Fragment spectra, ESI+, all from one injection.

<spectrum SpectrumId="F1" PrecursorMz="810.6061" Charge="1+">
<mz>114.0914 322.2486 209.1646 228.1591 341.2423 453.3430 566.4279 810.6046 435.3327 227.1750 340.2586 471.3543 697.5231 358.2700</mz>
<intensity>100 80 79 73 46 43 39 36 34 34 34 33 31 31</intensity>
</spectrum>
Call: Fragments with one fitting formula: 114.0914 C6H12NO+. tR 2.1 min.

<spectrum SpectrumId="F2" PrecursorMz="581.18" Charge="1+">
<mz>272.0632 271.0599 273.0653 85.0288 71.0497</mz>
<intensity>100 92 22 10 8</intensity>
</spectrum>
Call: Fragments with one fitting formula: 85.0288 C4H5O2+, 71.0497 C4H7O+. tR 2.2 min.

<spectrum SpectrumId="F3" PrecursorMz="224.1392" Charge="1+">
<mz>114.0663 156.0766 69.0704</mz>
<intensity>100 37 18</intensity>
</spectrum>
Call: Fragments with one fitting formula: 156.0766 C6H10N3O2+, 114.0663 C4H8N3O+, 69.0704 C5H9+. tR 2.2 min.

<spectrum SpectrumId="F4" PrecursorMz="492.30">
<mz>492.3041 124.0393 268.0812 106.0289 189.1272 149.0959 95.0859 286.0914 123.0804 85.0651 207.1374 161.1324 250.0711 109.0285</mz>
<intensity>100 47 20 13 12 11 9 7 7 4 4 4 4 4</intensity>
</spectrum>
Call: Fragments with one fitting formula: 161.1324 C12H17+, 149.0959 C10H13O+, 124.0393 C6H6NO2+, 123.0804 C8H11O+, 109.0285 C6H5O2+, 95.0859 C7H11+, 85.0651 C5H9O+. tR 2.2 min.

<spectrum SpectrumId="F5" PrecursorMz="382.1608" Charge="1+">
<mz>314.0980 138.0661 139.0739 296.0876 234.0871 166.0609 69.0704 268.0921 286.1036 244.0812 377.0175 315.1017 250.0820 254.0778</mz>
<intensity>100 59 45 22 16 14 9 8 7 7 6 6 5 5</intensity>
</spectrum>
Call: Fragments with one fitting formula: 166.0609 C7H8N3O2+, 138.0661 C6H8N3O+, 69.0704 C5H9+. tR 2.2 min.

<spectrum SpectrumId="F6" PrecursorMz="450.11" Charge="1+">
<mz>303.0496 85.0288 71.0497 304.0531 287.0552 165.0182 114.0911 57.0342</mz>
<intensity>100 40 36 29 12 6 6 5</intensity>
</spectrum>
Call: Fragments with one fitting formula: 114.0911 C6H12NO+, 85.0288 C4H5O2+, 71.0497 C4H7O+. tR 2.2 min.

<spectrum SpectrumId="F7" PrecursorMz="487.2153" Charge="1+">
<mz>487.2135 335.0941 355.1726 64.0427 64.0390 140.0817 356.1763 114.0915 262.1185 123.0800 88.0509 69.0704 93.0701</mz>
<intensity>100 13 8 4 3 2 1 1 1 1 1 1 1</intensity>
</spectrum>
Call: Fragments with one fitting formula: 140.0817 C6H10N3O+, 114.0915 C6H12NO+. tR 2.2 min.

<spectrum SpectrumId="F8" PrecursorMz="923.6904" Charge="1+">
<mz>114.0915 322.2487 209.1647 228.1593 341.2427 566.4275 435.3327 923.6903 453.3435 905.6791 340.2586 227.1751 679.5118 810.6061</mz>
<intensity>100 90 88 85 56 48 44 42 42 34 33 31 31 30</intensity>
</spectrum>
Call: Fragments with one fitting formula: 114.0915 C6H12NO+. tR 2.2 min.

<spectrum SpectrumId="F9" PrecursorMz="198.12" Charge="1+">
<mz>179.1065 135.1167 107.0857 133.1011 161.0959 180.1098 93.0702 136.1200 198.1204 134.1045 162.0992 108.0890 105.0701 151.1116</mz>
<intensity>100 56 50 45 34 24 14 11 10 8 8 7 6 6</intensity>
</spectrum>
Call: Likely Loliolide, CC1(C)CC(O)CC2(C)OC(=O)C=C12 (C11H16O3, [M+H]+). Likely class: Benzofurans. The selected precursor is its M+1 isotope peak. Estimated probability 0.79. tR 2.2 min.

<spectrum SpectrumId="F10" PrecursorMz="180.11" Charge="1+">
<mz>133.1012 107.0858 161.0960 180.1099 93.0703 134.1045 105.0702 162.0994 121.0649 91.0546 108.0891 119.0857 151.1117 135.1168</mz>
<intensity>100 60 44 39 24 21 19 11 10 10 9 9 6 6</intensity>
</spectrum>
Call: Likely formula C11H14O2 ([M+H]+, ion C11H15O2+). The selected precursor is its M+1 isotope peak. Estimated probability 0.72. tR 2.3 min.

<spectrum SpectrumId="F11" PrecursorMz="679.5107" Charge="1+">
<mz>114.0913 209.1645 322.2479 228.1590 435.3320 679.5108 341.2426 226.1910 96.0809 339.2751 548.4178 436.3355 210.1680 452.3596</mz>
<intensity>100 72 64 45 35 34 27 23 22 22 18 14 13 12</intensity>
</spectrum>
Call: Fragments with one fitting formula: 114.0913 C6H12NO+, 96.0809 C6H10N+. tR 2.3 min.

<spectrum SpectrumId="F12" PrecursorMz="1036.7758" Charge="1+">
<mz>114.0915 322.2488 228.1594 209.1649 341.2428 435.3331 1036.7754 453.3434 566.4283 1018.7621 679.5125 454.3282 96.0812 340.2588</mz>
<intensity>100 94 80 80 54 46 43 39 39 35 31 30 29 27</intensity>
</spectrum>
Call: Fragments with one fitting formula: 114.0915 C6H12NO+, 96.0812 C6H10N+. tR 2.3 min.

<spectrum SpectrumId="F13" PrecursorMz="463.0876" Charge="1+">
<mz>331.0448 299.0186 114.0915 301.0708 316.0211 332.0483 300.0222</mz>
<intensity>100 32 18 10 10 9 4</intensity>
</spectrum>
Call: Fragments with one fitting formula: 114.0915 C6H12NO+. tR 2.4 min.

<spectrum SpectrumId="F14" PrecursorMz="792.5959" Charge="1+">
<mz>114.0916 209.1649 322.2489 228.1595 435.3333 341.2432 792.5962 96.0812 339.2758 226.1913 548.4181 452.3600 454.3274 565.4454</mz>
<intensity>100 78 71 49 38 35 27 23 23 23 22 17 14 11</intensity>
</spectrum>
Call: Fragments with one fitting formula: 114.0916 C6H12NO+, 96.0812 C6H10N+. tR 2.4 min.

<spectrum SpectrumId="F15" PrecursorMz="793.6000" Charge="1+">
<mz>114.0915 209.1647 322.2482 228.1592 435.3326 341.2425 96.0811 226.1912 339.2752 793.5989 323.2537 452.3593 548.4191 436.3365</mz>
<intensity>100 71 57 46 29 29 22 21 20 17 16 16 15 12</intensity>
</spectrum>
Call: Fragments with one fitting formula: 114.0915 C6H12NO+, 96.0811 C6H10N+. tR 2.4 min.

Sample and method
Sample origin: Euphorbiaceae
MS platform: Q-Exactive Plus
Preparation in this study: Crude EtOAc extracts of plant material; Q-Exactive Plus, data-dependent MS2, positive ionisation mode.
Setting: New Caledonia
Extract: ethyl acetate
Material: plant crude extract
Method: Q-Exactive Plus, ddMS2, positive mode
Dataset: New Caledonian Euphorbiaceae part1
Tags: euphorbiaceae, new-caledonia
MassIVE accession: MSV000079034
